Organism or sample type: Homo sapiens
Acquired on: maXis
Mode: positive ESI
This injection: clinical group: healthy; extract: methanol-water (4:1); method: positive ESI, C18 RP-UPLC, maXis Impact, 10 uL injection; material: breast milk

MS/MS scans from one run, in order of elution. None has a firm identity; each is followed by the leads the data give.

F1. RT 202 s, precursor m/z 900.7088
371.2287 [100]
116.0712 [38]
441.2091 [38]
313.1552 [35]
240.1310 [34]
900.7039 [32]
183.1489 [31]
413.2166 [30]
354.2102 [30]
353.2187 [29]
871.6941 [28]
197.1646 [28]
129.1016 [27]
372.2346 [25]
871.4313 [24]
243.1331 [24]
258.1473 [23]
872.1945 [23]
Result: Ion formula probably C58H94NO6+. This scan alone may not settle the call.

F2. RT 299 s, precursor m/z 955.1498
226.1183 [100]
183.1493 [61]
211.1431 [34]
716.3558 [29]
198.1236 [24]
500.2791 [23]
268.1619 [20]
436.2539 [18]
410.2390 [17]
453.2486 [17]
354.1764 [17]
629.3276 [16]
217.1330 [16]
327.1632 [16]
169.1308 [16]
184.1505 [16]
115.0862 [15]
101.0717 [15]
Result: By mass alone: 115.0862 C5H11N2O+, 101.0717 C4H9N2O+. Formula: undetermined. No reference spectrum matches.

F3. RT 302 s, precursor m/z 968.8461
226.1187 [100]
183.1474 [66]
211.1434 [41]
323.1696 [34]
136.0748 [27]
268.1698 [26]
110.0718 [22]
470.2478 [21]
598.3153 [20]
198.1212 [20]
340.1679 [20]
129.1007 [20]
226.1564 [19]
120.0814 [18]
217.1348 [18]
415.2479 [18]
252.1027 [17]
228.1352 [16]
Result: By mass alone: 120.0814 C8H10N+. Formula: undetermined. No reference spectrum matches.

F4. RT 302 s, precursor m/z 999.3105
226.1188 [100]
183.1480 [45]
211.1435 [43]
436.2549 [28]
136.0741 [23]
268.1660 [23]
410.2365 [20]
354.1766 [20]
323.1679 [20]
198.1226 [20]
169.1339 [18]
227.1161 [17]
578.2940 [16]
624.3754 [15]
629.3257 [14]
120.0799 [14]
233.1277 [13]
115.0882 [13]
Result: By mass alone: 169.1339 C9H17N2O+, 120.0799 C8H10N+. Formula: undetermined. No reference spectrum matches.

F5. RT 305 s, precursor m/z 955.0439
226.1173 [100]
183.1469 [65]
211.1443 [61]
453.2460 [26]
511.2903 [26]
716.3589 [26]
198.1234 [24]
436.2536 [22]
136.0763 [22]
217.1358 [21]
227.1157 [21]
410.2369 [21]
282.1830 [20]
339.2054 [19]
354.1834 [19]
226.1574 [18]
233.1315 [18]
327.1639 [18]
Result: By mass alone: 136.0763 C8H10NO+. Formula: undetermined. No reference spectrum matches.

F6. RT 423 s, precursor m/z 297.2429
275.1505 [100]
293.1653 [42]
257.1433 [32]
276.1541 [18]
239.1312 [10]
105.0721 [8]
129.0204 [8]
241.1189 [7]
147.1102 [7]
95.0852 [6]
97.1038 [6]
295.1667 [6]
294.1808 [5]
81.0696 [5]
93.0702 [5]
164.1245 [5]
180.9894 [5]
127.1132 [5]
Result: Ion formula probably C18H33O3+. This scan alone may not settle the call. Some main peaks are unassigned, so the spectrum may be mixed.

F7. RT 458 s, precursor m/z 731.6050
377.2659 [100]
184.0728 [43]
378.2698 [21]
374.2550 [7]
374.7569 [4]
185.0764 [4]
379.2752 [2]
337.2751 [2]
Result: Ion formula C41H84N2O6P+; adduct and structure open.

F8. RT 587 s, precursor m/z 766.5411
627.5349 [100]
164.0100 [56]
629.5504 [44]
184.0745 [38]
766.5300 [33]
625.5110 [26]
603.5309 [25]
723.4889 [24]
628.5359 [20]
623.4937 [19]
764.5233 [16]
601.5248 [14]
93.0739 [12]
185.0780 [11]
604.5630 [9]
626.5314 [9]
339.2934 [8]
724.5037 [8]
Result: Tentatively the lipid PE 38:5 (C43H76NO8P, [M+H]+).

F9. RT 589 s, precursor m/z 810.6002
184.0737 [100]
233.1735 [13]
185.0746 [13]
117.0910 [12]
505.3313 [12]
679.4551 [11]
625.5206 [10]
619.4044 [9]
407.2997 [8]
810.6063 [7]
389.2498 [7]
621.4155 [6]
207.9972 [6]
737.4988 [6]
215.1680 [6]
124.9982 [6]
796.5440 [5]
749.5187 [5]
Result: C46H85NO8P+; most likely C46H84NO8P as [M+H]+. No structure assigned. Likely class: Glycerophospholipids.

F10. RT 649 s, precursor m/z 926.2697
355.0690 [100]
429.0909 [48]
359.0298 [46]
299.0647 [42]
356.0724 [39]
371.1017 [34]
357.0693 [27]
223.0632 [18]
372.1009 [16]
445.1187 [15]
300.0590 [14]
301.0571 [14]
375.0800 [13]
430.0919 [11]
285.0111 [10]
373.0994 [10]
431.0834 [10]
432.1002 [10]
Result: Likely siloxane background ion.
